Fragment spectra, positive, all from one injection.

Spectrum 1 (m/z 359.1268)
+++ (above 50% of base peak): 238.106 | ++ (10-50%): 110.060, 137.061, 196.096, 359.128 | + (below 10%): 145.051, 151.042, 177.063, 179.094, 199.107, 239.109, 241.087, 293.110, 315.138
Fragments with one fitting formula: 137.061 C8H9O2+, 110.060 C6H8NO+. Elutes at 0.7 min.

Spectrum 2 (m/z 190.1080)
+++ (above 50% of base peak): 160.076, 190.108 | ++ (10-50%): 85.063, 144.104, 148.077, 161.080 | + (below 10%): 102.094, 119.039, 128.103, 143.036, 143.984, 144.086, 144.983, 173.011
Tentative composition C8H16NO4+. The call may need more than this one scan. Much of the strong signal is not assigned to this ion. Elutes at 0.8 min.

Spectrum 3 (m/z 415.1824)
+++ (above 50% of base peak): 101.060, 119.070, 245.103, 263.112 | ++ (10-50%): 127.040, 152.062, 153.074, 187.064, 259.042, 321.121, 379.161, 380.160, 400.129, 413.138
Precursor loses 2 H2O to 379.161. Fragments with one fitting formula: 127.040 C6H7O3+, 119.070 C5H11O3+, 101.060 C5H9O2+. Elutes at 0.9 min.

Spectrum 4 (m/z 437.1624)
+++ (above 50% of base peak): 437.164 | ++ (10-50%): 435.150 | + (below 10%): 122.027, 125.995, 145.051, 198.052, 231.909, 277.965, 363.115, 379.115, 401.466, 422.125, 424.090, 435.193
Fragments with one fitting formula: 145.051 C7H5N4+. Elutes at 0.9 min.

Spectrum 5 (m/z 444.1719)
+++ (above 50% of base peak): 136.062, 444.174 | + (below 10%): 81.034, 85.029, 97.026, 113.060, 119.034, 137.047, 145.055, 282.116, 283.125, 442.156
Fragments with one fitting formula: 136.062 C5H6N5+, 81.034 C5H5O+. Often a marker: 136.062 (protonated adenine); isomers are possible. Elutes at 0.9 min.

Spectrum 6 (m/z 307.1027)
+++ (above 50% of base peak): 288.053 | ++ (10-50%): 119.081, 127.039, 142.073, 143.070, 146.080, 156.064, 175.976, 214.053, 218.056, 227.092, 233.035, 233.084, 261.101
Tentative composition C12H19O9+. Much of the strong signal is not assigned to this ion. Elutes at 1.1 min.

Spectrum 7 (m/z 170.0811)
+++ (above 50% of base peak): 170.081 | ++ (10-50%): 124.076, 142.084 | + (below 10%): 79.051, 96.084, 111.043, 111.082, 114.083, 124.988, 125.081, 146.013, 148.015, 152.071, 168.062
Likely formula C8H11NO3 ([M+H]+, ion C8H12NO3+). Elutes at 1.1 min.

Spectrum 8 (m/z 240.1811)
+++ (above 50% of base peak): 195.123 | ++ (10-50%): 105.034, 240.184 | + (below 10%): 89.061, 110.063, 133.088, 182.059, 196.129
Tentative composition C10H26NO5+. The call may need more than this one scan. Elutes at 1.2 min.
Ranked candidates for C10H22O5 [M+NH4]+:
  3,6,9,12-Tetraoxatetradecan-1-ol, CCOCCOCCOCCOCCO (0.36)
  something else (0.64)
Peak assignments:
  89.061 = C4H9O2+ (C6H17NO3 lost)
  195.123 = C8H19O5+ (C2H7N lost)
  240.184 = precursor

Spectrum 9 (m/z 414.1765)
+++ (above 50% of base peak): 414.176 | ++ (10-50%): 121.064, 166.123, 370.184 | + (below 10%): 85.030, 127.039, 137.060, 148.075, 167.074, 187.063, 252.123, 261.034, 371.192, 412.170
Fragments with one fitting formula: 166.123 C10H16NO+, 127.039 C6H7O3+. Elutes at 1.3 min.

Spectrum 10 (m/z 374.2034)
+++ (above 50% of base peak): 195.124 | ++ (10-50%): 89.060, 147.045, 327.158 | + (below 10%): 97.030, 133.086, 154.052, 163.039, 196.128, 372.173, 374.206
Fragments with one fitting formula: 133.086 C6H13O3+, 89.060 C4H9O2+. Elutes at 1.3 min.

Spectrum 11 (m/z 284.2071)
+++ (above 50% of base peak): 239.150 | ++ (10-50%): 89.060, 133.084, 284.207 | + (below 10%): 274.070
Precursor loses C2H7N to 239.150. Elutes at 1.5 min.

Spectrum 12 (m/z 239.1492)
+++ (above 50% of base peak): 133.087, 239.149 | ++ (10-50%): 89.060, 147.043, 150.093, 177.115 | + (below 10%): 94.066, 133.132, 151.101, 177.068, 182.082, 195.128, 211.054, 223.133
Tentatively pentaethylene glycol, OCCOCCOCCOCCOCCO (C10H22O6, [M+H]+). Elutes at 1.5 min.
Ranked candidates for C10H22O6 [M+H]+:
  pentaethylene glycol, OCCOCCOCCOCCOCCO (0.52)
  something else (0.48)
Peak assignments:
  89.060 = C4H9O2+ (C6H14O4 lost)
  133.087 = C6H13O3+ (C4H10O3 lost)
  239.149 = precursor

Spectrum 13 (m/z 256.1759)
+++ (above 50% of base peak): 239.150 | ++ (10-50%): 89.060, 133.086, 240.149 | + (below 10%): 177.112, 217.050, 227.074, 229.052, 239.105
Tentative composition C10H26NO6+. This ion alone may not settle the call. Elutes at 1.5 min.
Peak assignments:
  89.060 = C4H9O2+ (C6H17NO4 lost)
  133.086 = C6H13O3+ (C4H13NO3 lost)
  239.150 = C10H23O6+ (NH3 lost)

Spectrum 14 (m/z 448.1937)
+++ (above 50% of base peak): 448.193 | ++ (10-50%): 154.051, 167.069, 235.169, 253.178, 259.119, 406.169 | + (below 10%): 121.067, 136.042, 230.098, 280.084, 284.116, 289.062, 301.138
Fragments with one fitting formula: 154.051 C7H8NO3+. Elutes at 1.6 min.

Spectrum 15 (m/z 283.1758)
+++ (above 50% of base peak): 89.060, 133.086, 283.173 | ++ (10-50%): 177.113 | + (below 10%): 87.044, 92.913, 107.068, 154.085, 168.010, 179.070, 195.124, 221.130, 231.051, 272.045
Tentative formulas, best first: C12H27O7+ 0.77. If right, neutral C12H26O7, [M+H]+. If C12H27O7+: peaks explained: 195.124 C8H19O5+, 177.113 C8H17O4+, 133.086 C6H13O3+, 89.060 C4H9O2+, 87.044 C4H7O2+. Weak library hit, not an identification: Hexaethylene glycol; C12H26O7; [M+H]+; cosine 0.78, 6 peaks. Elutes at 1.6 min.

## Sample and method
Organism: Citrus sinensis
Acquired on: maXis 4G
Preparation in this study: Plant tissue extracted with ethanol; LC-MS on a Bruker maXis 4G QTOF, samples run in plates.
Hlb disease rating: 4
Genotype: rootstock: Cleopatra Mandarin
Material: Budwood
Strain: Temple
Dataset: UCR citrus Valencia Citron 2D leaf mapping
